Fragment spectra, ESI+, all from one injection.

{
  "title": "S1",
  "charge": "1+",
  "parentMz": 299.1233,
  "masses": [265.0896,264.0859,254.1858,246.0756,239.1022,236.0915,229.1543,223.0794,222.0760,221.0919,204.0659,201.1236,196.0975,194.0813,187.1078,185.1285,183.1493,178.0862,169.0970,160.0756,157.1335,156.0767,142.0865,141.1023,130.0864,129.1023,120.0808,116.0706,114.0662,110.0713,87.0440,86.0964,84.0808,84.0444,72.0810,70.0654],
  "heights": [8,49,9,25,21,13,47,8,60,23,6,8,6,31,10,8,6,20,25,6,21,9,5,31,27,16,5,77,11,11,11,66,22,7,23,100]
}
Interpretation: Tentative composition C13H19N2O6+. Estimated probability 0.74. Eluted at 1.1 min.
Annotated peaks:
  264.0859: C13H14NO5+
  246.0756: C13H12NO4+
  239.1022: C11H15N2O4+
  236.0915: C12H14NO4+
  222.0760: C11H12NO4+
  221.0919: C11H13N2O3+
  204.0659: C11H10NO3+
  201.1236: C9H17N2O3+
  196.0975: C10H14NO3+
  194.0813: C10H12NO3+
  187.1078: C8H15N2O3+
  185.1285: C9H17N2O2+
  183.1493: C10H19N2O+
  178.0862: C10H12NO2+
  169.0970: C8H13N2O2+
  160.0756: C10H10NO+
  142.0865: C7H12NO2+
  141.1023: C7H13N2O+
  130.0864: C6H12NO2+
  129.1023: C6H13N2O+
  120.0808: C8H10N+
  116.0706: C5H10NO2+
  87.0440: C4H7O2+
  86.0964: C5H12N+
  84.0808: C5H10N+
  84.0444: C4H6NO+
  72.0810: C4H10N+
  70.0654: C4H8N+
Possible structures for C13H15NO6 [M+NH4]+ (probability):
  O=C(O)CCc1cc(O)c2n(c1=O)C(C(=O)O)CCC2 0.16
  other 0.84

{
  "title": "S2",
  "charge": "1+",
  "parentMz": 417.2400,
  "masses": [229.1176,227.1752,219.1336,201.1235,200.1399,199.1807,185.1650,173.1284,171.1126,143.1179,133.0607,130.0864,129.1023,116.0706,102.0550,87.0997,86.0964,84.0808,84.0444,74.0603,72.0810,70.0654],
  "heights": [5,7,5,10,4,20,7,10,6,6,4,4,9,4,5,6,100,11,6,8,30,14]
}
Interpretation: Low-mass fragments fit 86.0964 C5H12N+, 84.0808 C5H10N+, 84.0444 C4H6NO+, 74.0603 C3H8NO+, 72.0810 C4H10N+, 70.0654 C4H8N+. Possible markers: 86.0964 (leucine or isoleucine immonium). Ranked ion formulas (unconfirmed): C23H33N2O5+ 0.08. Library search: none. Eluted at 1.1 min.

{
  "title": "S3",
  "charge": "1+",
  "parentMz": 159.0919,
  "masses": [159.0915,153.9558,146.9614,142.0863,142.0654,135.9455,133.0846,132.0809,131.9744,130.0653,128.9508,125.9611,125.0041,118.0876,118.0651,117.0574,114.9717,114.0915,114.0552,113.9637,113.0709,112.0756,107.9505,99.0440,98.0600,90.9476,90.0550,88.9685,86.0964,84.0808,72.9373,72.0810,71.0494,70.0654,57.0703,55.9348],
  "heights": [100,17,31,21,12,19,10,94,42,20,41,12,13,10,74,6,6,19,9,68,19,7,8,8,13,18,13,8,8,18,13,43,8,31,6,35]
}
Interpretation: Composition C10H11N2+; not identified further. Much of the strong signal is not assigned to this ion. Eluted at 1.1 min.

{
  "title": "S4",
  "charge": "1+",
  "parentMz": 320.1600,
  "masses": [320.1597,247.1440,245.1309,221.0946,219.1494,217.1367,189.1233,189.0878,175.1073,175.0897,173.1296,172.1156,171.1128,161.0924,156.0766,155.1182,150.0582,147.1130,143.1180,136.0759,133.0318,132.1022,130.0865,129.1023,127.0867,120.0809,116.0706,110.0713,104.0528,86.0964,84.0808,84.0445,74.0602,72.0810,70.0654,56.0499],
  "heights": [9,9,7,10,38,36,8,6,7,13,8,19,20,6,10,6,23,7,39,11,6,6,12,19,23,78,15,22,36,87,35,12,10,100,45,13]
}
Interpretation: C13H26N3O4S+; most likely C13H25N3O4S as [M+H]+. No structure assigned. Estimated probability 0.99. Eluted at 1.1 min.
Annotated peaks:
  245.1309: C11H21N2O2S+
  221.0946: C8H17N2O3S+
  219.1494: C13H19N2O+
  217.1367: C10H21N2OS+
  189.1233: C8H17N2O3+
  189.0878: C7H13N2O4+
  175.1073: C7H15N2O3+
  175.0897: C7H15N2OS+
  173.1296: C8H17N2O2+
  172.1156: C9H18NS+
  171.1128: C8H15N2O2+
  161.0924: C6H13N2O3+
  156.0766: C6H10N3O2+
  155.1182: C8H15N2O+
  150.0582: C5H12NO2S+
  147.1130: C6H15N2O2+
  143.1180: C7H15N2O+
  136.0759: C8H10NO+
  133.0318: C5H9O2S+
  132.1022: C6H14NO2+
  130.0865: C6H12NO2+
  129.1023: C6H13N2O+
  127.0867: C6H11N2O+
  120.0809: C8H10N+
  116.0706: C5H10NO2+
  110.0713: C5H8N3+
  104.0528: C4H10NS+
  86.0964: C5H12N+
  84.0808: C5H10N+
  84.0445: C4H6NO+
  74.0602: C3H8NO+
  72.0810: C4H10N+
  70.0654: C4H8N+
  56.0499: C3H6N+
Possible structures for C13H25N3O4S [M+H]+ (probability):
  Val-Ala-Met, CSCCC(NC(=O)C(C)NC(=O)C(N)C(C)C)C(=O)O 0.28
  other 0.72

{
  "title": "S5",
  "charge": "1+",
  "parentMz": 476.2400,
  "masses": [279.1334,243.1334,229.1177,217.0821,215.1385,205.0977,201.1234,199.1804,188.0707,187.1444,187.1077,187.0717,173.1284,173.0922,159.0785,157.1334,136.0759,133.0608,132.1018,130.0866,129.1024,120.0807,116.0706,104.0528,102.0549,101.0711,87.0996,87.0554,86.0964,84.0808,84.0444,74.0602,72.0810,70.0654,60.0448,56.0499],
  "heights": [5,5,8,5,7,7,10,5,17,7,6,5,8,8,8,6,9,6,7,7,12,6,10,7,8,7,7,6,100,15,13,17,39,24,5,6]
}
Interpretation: Tentative composition C19H34N5O9+. Estimated probability 0.53. Eluted at 1.1 min.
Annotated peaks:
  279.1334: C14H19N2O4+
  243.1334: C11H19N2O4+
  229.1177: C10H17N2O4+
  217.0821: C8H13N2O5+
  215.1385: C10H19N2O3+
  205.0977: C11H13N2O2+
  201.1234: C9H17N2O3+
  199.1804: C11H23N2O+
  188.0707: C11H10NO2+
  187.1444: C9H19N2O2+
  187.1077: C8H15N2O3+
  187.0717: C7H11N2O4+
  173.1284: C8H17N2O2+
  173.0922: C7H13N2O3+
  157.1334: C8H17N2O+
  136.0759: C8H10NO+
  133.0608: C4H9N2O3+
  132.1018: C6H14NO2+
  130.0866: C6H12NO2+
  129.1024: C6H13N2O+
  120.0807: C8H10N+
  116.0706: C5H10NO2+
  102.0549: C4H8NO2+
  101.0711: C4H9N2O+
  87.0554: C3H7N2O+
  86.0964: C5H12N+
  84.0808: C5H10N+
  84.0444: C4H6NO+
  74.0602: C3H8NO+
  72.0810: C4H10N+
  70.0654: C4H8N+
  60.0448: C2H6NO+
  56.0499: C3H6N+

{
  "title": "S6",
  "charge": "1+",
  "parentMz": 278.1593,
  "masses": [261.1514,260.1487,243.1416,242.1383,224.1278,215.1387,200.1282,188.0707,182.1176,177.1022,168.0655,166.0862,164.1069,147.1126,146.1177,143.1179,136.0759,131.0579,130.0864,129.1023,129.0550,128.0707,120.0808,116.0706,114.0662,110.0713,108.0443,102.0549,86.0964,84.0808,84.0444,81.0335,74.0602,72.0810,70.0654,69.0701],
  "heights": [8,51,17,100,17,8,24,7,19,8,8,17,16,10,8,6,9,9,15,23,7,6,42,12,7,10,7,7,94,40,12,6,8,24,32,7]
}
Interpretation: Losses from the precursor: H2O to 260.1487, 2 H2O to 242.1383, 3 H2O to 224.1278. Ranked ion formulas (unconfirmed): C12H24NO6+ 0.90. If right, neutral C12H23NO6, [M+H]+. Under C12H24NO6+: fragment formulas: 260.1487 C12H22NO5+, 242.1383 C12H20NO4+, 224.1278 C12H18NO3+, 200.1282 C10H18NO3+, 182.1176 C10H16NO2+, 166.0862 C9H12NO2+, 164.1069 C10H14NO+, 146.1177 C7H16NO2+, 136.0759 C8H10NO+, 130.0864 C6H12NO2+, 129.0550 C6H9O3+, 128.0707 C6H10NO2+, 120.0808 C8H10N+, 116.0706 C5H10NO2+, 108.0443 C6H6NO+, 102.0549 C4H8NO2+, 86.0964 C5H12N+, 84.0808 C5H10N+, 84.0444 C4H6NO+, 81.0335 C5H5O+, 74.0602 C3H8NO+, 72.0810 C4H10N+, 70.0654 C4H8N+, 69.0701 C5H9+. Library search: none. Eluted at 1.1 min.

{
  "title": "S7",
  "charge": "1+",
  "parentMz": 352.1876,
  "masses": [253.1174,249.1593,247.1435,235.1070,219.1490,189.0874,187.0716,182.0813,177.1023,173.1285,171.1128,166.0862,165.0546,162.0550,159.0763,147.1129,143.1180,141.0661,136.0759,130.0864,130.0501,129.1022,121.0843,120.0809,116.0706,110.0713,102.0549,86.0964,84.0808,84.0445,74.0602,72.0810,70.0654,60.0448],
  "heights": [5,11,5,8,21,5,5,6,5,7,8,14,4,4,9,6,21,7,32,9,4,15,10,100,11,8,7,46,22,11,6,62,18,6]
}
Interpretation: C17H26N3O5+; most likely C17H25N3O5 as [M+H]+. No structure assigned. This scan alone may not settle the call. Estimated probability 0.80. Eluted at 1.2 min.
Annotated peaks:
  253.1174: C12H17N2O4+
  249.1593: C14H21N2O2+
  247.1435: C14H19N2O2+
  235.1070: C12H15N2O3+
  219.1490: C13H19N2O+
  189.0874: C7H13N2O4+
  187.0716: C7H11N2O4+
  182.0813: C9H12NO3+
  177.1023: C10H13N2O+
  173.1285: C8H17N2O2+
  171.1128: C8H15N2O2+
  166.0862: C9H12NO2+
  165.0546: C9H9O3+
  162.0550: C9H8NO2+
  159.0763: C6H11N2O3+
  147.1129: C6H15N2O2+
  143.1180: C7H15N2O+
  141.0661: C6H9N2O2+
  136.0759: C8H10NO+
  130.0864: C6H12NO2+
  130.0501: C5H8NO3+
  129.1022: C6H13N2O+
  120.0809: C8H10N+
  116.0706: C5H10NO2+
  110.0713: C5H8N3+
  102.0549: C4H8NO2+
  86.0964: C5H12N+
  84.0808: C5H10N+
  84.0445: C4H6NO+
  74.0602: C3H8NO+
  72.0810: C4H10N+
  70.0654: C4H8N+
  60.0448: C2H6NO+

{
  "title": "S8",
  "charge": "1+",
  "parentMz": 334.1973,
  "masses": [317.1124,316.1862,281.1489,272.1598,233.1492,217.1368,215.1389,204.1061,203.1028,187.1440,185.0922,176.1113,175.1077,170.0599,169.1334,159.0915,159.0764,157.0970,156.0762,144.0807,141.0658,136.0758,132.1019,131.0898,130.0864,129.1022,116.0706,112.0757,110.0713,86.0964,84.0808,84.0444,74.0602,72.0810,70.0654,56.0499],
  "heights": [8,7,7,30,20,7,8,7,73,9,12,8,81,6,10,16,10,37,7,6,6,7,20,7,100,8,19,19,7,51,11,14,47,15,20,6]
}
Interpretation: [M+H]+ of C14H27N3O6; a weak lead is Thr-Thr-Leu, CC(C)CC(NC(=O)C(NC(=O)C(N)C(C)O)C(C)O)C(=O)O or something close to it. This scan alone may not settle the call. Estimated probability 0.50. Eluted at 1.2 min.
Annotated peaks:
  316.1862: C14H26N3O5+
  281.1489: C14H21N2O4+
  272.1598: C12H22N3O4+
  233.1492: C10H21N2O4+
  215.1389: C10H19N2O3+
  203.1028: C8H15N2O4+
  187.1440: C9H19N2O2+
  185.0922: C8H13N2O3+
  175.1077: C7H15N2O3+
  170.0599: C11H8NO+
  169.1334: C9H17N2O+
  159.0915: C10H11N2+
  159.0764: C6H11N2O3+
  157.0970: C7H13N2O2+
  156.0762: C6H10N3O2+
  144.0807: C10H10N+
  141.0658: C6H9N2O2+
  136.0758: C8H10NO+
  132.1019: C6H14NO2+
  130.0864: C6H12NO2+
  129.1022: C6H13N2O+
  116.0706: C5H10NO2+
  112.0757: C6H10NO+
  110.0713: C5H8N3+
  86.0964: C5H12N+
  84.0808: C5H10N+
  84.0444: C4H6NO+
  74.0602: C3H8NO+
  72.0810: C4H10N+
  70.0654: C4H8N+
  56.0499: C3H6N+
Possible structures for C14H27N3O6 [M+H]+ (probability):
  Thr-Thr-Leu, CC(C)CC(NC(=O)C(NC(=O)C(N)C(C)O)C(C)O)C(=O)O 0.17
  Thr-Thr-Ile, CCC(C)C(NC(=O)C(NC(=O)C(N)C(C)O)C(C)O)C(=O)O 0.06
  other 0.77

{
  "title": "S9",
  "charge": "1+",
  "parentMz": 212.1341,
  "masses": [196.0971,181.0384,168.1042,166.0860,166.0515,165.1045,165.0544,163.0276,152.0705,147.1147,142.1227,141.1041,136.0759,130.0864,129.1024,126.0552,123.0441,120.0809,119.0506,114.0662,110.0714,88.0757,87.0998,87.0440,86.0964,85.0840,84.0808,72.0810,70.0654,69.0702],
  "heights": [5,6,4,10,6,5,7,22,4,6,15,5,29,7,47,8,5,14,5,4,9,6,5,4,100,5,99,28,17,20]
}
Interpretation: Formula: undetermined. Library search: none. Eluted at 1.2 min.

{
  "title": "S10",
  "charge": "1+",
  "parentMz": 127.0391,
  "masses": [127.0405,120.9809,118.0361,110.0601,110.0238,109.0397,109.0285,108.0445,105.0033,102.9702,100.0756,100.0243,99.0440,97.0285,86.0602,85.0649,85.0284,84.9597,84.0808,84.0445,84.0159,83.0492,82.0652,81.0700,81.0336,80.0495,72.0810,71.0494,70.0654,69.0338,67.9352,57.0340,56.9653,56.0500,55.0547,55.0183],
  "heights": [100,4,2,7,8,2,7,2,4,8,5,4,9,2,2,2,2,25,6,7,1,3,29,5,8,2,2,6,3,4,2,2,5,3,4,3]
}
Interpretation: Losses from the precursor: H2O to 109.0285, CO to 99.0440, CO2 to 83.0492, CH2O2 to 81.0336. Low-mass fragments fit 85.0284 C4H5O2+, 57.0340 C3H5O+, 55.0547 C4H7+, 55.0183 C3H3O+. Formula: undetermined. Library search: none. Eluted at 1.2 min.

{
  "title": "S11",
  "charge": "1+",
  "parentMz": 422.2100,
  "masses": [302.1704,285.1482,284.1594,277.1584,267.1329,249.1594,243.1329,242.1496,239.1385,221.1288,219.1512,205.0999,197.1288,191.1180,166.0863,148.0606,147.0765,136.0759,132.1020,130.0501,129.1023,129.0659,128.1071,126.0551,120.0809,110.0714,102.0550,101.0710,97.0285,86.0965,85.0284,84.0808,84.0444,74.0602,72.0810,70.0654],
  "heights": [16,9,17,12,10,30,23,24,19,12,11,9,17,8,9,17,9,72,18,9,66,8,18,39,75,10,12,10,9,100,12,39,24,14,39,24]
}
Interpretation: Losses from the precursor: C6H12O6 to 242.1496. Low-mass fragments fit 130.0501 C5H8NO3+, 120.0809 C8H10N+, 102.0550 C4H8NO2+, 101.0710 C4H9N2O+, 86.0965 C5H12N+, 85.0284 C4H5O2+, 84.0808 C5H10N+, 84.0444 C4H6NO+, 74.0602 C3H8NO+, 72.0810 C4H10N+, 70.0654 C4H8N+. Possible markers: 120.0809 (phenylalanine immonium), 86.0965 (leucine or isoleucine immonium), 84.0808 (lysine or pipecolate immonium). Ranked ion formulas (unconfirmed): C21H32N3O4S+ 0.14. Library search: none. Eluted at 1.2 min.

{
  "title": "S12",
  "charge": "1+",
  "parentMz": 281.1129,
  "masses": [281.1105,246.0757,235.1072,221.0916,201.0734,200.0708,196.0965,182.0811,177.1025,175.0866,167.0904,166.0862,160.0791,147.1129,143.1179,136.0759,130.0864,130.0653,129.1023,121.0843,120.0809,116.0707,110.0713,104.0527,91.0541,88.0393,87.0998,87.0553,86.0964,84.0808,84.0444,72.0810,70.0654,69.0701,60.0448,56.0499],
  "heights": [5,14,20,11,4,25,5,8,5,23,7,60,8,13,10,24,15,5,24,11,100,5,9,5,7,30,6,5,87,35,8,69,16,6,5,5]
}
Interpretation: Likely Asp-Phe, NC(CC(=O)O)C(=O)NC(Cc1ccccc1)C(=O)O or a close isomer (C13H16N2O5, [M+H]+). Likely class: Carboxylic acids and derivatives. Estimated probability 0.82. Eluted at 1.2 min.
Annotated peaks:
  281.1105: C13H17N2O5+ (precursor)
  246.0757: C13H12NO4+
  235.1072: C12H15N2O3+
  221.0916: C11H13N2O3+
  200.0708: C12H10NO2+
  196.0965: C10H14NO3+
  182.0811: C9H12NO3+
  177.1025: C10H13N2O+
  175.0866: C10H11N2O+
  166.0862: C9H12NO2+
  136.0759: C8H10NO+
  130.0864: C6H12NO2+
  130.0653: C9H8N+
  129.1023: C6H13N2O+
  120.0809: C8H10N+
  116.0707: C5H10NO2+
  91.0541: C7H7+
  88.0393: C3H6NO2+
  87.0553: C3H7N2O+
  86.0964: C5H12N+
  84.0808: C5H10N+
  84.0444: C4H6NO+
  72.0810: C4H10N+
  70.0654: C4H8N+
  69.0701: C5H9+
  60.0448: C2H6NO+
  56.0499: C3H6N+
Possible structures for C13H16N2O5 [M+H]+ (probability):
  Asp-Phe, NC(CC(=O)O)C(=O)NC(Cc1ccccc1)C(=O)O 0.82
  other 0.18

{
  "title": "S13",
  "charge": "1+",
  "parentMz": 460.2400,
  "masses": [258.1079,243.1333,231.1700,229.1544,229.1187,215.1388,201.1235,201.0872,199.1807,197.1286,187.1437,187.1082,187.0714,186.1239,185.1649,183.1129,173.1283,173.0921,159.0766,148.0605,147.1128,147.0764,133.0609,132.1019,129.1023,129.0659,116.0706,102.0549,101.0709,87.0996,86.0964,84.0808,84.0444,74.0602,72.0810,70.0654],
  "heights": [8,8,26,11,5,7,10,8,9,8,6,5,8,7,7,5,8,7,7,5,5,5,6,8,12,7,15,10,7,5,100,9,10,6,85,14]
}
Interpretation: C19H34N5O8+; most likely C19H33N5O8 as [M+H]+. No structure assigned. This scan alone may not settle the call. Estimated probability 0.79. Eluted at 1.2 min.
Annotated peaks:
  258.1079: C10H16N3O5+
  243.1333: C11H19N2O4+
  231.1700: C11H23N2O3+
  229.1544: C11H21N2O3+
  229.1187: C10H17N2O4+
  215.1388: C10H19N2O3+
  201.1235: C9H17N2O3+
  201.0872: C8H13N2O4+
  199.1807: C11H23N2O+
  197.1286: C10H17N2O2+
  187.1437: C9H19N2O2+
  187.1082: C8H15N2O3+
  187.0714: C7H11N2O4+
  186.1239: C8H16N3O2+
  185.1649: C10H21N2O+
  183.1129: C9H15N2O2+
  173.1283: C8H17N2O2+
  173.0921: C7H13N2O3+
  159.0766: C6H11N2O3+
  147.1128: C6H15N2O2+
  147.0764: C5H11N2O3+
  133.0609: C4H9N2O3+
  132.1019: C6H14NO2+
  129.1023: C6H13N2O+
  129.0659: C5H9N2O2+
  116.0706: C5H10NO2+
  102.0549: C4H8NO2+
  101.0709: C4H9N2O+
  86.0964: C5H12N+
  84.0808: C5H10N+
  84.0444: C4H6NO+
  74.0602: C3H8NO+
  72.0810: C4H10N+
  70.0654: C4H8N+

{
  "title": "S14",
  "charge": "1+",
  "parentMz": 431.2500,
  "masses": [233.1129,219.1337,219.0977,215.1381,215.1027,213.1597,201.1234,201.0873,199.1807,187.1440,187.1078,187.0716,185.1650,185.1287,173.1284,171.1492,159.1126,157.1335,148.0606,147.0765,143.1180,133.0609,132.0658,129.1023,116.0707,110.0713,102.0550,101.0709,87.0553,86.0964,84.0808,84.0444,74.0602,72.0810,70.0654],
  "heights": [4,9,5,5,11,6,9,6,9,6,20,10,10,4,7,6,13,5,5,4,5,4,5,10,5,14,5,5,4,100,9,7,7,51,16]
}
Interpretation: [M+H]+ of C19H34N4O7; a weak lead is CCC(C)C(N)C(=O)NC(C)C(=O)NC(C(=O)NC(CCC(=O)O)C(=O)O)C(C)C or something close to it. Estimated probability 0.51. Eluted at 1.2 min.
Annotated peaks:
  233.1129: C9H17N2O5+
  219.1337: C9H19N2O4+
  219.0977: C8H15N2O5+
  215.1381: C10H19N2O3+
  215.1027: C9H15N2O4+
  213.1597: C11H21N2O2+
  201.1234: C9H17N2O3+
  201.0873: C8H13N2O4+
  199.1807: C11H23N2O+
  187.1440: C9H19N2O2+
  187.1078: C8H15N2O3+
  187.0716: C7H11N2O4+
  185.1650: C10H21N2O+
  185.1287: C9H17N2O2+
  173.1284: C8H17N2O2+
  171.1492: C9H19N2O+
  159.1126: C7H15N2O2+
  157.1335: C8H17N2O+
  148.0606: C5H10NO4+
  147.0765: C5H11N2O3+
  143.1180: C7H15N2O+
  133.0609: C4H9N2O3+
  132.0658: C5H10NO3+
  129.1023: C6H13N2O+
  116.0707: C5H10NO2+
  110.0713: C5H8N3+
  102.0550: C4H8NO2+
  101.0709: C4H9N2O+
  87.0553: C3H7N2O+
  86.0964: C5H12N+
  84.0808: C5H10N+
  84.0444: C4H6NO+
  74.0602: C3H8NO+
  72.0810: C4H10N+
  70.0654: C4H8N+

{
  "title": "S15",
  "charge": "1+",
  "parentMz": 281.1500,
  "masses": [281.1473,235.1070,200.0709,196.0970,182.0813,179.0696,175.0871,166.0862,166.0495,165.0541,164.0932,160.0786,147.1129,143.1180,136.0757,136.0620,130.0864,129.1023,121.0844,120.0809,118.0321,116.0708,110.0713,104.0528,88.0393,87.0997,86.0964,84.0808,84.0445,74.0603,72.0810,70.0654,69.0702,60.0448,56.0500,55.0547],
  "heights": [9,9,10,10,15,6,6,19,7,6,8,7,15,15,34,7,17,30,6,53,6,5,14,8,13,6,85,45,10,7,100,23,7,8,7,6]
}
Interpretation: Likely Val-Tyr, CC(C)C(N)C(=O)NC(Cc1ccc(O)cc1)C(=O)O or a close isomer (C14H20N2O4, [M+H]+). Estimated probability 0.79. Eluted at 1.2 min.
Annotated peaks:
  281.1473: C14H21N2O4+ (precursor)
  235.1070: C12H15N2O3+
  200.0709: C12H10NO2+
  196.0970: C10H14NO3+
  182.0813: C9H12NO3+
  179.0696: C10H11O3+
  175.0871: C10H11N2O+
  166.0862: C9H12NO2+
  166.0495: C8H8NO3+
  165.0541: C9H9O3+
  164.0932: C6H14NO4+
  147.1129: C6H15N2O2+
  143.1180: C7H15N2O+
  136.0757: C8H10NO+
  130.0864: C6H12NO2+
  129.1023: C6H13N2O+
  120.0809: C8H10N+
  116.0708: C5H10NO2+
  88.0393: C3H6NO2+
  86.0964: C5H12N+
  84.0808: C5H10N+
  84.0445: C4H6NO+
  74.0603: C3H8NO+
  72.0810: C4H10N+
  70.0654: C4H8N+
  69.0702: C5H9+
  60.0448: C2H6NO+
  56.0500: C3H6N+
  55.0547: C4H7+
Possible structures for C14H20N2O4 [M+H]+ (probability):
  Val-Tyr, CC(C)C(N)C(=O)NC(Cc1ccc(O)cc1)C(=O)O 0.43
  other 0.57

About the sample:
Source: Mus musculus
Acquired on: Q Exactive
Method: RPLC positive mode Q Exactive
Medium: high-fat diet
Material: feces
Health: healthy
Genotype: Ldlr knockout
Treatment: air (control)
Time: age 10 weeks
Dataset: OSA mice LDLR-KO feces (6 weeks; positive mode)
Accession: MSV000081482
